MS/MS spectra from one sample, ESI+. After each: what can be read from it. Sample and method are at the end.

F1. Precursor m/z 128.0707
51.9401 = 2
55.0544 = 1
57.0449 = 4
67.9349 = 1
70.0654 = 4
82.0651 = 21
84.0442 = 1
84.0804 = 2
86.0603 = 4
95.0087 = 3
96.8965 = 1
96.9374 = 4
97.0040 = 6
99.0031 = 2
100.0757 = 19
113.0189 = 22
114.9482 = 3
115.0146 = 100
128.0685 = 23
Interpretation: The ion is C6H10NO2+. Some main peaks are unassigned, so the spectrum may be mixed. tR 13.7 min. Energy setting: 32.

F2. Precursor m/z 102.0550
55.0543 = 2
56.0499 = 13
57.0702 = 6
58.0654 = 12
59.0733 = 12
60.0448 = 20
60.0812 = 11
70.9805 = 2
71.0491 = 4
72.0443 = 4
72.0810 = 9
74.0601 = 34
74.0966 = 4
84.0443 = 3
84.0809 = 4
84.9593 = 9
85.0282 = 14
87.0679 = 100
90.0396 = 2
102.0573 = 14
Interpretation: Ion C4H8NO2+, likely [M+H]+ of C4H7NO2; structure open. The spectrum may be mixed. tR 13.7 min. Energy setting: 32.

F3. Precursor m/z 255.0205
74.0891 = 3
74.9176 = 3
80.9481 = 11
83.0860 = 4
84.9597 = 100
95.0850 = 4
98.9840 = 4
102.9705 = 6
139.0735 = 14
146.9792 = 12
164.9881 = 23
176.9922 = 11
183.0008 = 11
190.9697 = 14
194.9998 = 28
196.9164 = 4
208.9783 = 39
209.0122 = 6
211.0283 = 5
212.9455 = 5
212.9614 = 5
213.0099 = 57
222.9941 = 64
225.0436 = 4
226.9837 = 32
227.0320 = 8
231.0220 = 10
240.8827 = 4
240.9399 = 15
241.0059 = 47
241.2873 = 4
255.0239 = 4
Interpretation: Likely calcium adduct ion: CaC6H15O6S+. Estimated probability 0.57. tR 13.7 min. Energy setting: 32.

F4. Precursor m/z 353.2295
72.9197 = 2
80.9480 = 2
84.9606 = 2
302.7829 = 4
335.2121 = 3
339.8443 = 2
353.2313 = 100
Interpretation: Best ion formula, uncertain: C18H34NaO5+. Another ion of the same compound would help confirm this. tR 13.7 min. Energy setting: 32.

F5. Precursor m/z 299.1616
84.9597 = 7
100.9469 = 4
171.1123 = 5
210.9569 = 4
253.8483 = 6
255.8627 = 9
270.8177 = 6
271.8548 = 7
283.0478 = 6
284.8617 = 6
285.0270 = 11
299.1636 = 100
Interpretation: The ion is C17H24NaO3+. A better scan would help confirm this. tR 13.7 min. Energy setting: 32.

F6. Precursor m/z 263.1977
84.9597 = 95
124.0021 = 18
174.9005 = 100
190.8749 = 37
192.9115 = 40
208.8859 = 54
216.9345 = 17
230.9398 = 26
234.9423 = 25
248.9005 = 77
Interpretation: Reads as inorganic or metal-containing ion. Estimated probability 0.80. The spectrum may be mixed. tR 13.7 min. Energy setting: 32.

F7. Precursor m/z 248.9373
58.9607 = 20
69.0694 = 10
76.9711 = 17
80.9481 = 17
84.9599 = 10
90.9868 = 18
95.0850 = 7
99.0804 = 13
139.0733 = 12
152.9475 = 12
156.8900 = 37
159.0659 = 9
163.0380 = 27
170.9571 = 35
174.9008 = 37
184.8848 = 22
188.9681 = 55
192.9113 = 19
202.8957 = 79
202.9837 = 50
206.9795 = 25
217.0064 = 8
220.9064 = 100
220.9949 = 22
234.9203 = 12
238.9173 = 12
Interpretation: Reads as inorganic or metal-containing ion. Estimated probability 0.80. The spectrum may be mixed. tR 13.7 min. Energy setting: 32.

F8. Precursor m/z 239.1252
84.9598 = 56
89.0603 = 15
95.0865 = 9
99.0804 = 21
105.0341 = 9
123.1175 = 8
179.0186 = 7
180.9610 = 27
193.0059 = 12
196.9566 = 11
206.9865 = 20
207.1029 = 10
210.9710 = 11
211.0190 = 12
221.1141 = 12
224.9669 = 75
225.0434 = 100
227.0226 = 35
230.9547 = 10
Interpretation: Reads as metal adduct ion. Estimated probability 0.93. The spectrum may be mixed. tR 13.7 min. Energy setting: 32.

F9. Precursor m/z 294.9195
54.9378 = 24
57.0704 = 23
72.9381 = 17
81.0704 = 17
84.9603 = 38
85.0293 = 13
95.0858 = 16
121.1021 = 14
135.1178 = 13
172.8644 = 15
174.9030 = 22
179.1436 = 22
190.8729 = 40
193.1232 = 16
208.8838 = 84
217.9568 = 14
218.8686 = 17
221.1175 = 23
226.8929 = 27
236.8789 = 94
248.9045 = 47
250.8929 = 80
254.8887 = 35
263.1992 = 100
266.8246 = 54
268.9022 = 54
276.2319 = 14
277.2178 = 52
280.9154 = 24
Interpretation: Reads as inorganic or metal-containing ion. Estimated probability 0.80. The spectrum may be mixed. tR 13.7 min. Energy setting: 32.

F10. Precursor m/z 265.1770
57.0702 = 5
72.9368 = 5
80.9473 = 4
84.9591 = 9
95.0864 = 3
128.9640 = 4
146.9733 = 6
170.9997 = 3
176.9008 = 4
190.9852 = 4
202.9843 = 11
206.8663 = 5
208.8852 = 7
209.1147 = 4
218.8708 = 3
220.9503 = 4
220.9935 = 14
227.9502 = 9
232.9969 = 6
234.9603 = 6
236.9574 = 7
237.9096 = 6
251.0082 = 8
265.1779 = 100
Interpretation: By mass alone: 57.0702 C4H9+. The spectrum may be mixed. tR 13.7 min. Energy setting: 32.

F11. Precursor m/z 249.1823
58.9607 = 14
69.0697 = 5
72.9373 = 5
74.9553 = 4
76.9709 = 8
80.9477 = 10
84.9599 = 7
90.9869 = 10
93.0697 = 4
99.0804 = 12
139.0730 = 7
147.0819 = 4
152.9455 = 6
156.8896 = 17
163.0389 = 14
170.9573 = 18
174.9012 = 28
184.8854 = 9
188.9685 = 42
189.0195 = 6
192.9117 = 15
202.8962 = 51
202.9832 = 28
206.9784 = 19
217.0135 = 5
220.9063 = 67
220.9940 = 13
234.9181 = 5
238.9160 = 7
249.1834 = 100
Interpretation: Reads as inorganic or metal-containing ion. Estimated probability 0.80. The spectrum may be mixed. tR 13.7 min. Energy setting: 32.

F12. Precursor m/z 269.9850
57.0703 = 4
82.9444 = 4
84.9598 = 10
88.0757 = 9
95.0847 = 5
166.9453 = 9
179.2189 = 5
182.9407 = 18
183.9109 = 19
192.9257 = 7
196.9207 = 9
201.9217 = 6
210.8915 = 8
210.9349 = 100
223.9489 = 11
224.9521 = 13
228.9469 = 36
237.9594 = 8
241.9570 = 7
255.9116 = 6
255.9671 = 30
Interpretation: Reads as inorganic or metal-containing ion. Estimated probability 0.80. tR 13.7 min. Energy setting: 32.

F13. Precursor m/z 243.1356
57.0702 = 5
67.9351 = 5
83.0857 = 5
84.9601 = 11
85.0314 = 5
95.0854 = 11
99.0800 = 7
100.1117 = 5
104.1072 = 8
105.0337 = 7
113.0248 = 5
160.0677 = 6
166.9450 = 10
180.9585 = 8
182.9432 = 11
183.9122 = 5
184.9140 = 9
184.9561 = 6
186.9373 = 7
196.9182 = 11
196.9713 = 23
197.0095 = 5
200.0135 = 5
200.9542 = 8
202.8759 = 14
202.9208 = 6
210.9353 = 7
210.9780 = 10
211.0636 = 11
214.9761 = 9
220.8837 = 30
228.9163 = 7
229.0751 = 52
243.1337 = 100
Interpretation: By mass alone: 104.1072 C5H14NO+, 100.1117 C6H14N+, 95.0854 C7H11+, 83.0857 C6H11+, 57.0702 C4H9+. The spectrum may be mixed. tR 13.7 min. Energy setting: 32.

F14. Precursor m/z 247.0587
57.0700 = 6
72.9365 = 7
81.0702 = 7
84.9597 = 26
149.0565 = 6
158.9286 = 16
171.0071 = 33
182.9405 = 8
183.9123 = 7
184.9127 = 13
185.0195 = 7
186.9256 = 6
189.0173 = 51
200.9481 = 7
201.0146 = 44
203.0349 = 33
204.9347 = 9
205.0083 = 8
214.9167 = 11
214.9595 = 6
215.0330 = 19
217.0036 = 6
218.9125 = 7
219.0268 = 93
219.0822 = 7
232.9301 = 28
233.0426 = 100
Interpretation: Precursor loses C2H4 to 219.0268. By mass alone: 81.0702 C6H9+, 57.0700 C4H9+. The spectrum may be mixed. tR 13.7 min. Energy setting: 32.

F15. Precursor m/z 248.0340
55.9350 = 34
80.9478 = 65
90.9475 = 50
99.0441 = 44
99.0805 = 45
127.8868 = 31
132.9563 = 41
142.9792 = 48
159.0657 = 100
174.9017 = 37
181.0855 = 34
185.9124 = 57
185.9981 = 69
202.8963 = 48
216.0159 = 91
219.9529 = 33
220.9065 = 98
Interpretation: Reads as inorganic or metal-containing ion. Estimated probability 0.80. The spectrum may be mixed. tR 13.7 min. Energy setting: 32.

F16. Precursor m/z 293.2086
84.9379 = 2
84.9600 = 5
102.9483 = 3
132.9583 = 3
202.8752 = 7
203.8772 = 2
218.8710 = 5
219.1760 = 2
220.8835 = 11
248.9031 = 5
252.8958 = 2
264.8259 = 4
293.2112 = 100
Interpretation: Reads as inorganic or metal-containing ion. Estimated probability 0.80. The spectrum may be mixed. tR 13.7 min. Energy setting: 32.

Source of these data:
Species: Homo sapiens
MS platform: Thermo Q Exactive HF-X Orbitrap
Clinical group: normal semen quality
Birth outcome: Not-live birth
Material: seminal plasma
Run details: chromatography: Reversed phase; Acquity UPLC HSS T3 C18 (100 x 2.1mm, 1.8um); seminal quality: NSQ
Data set: Sperm Environmental Epigenetics and Development Study (SEEDS)
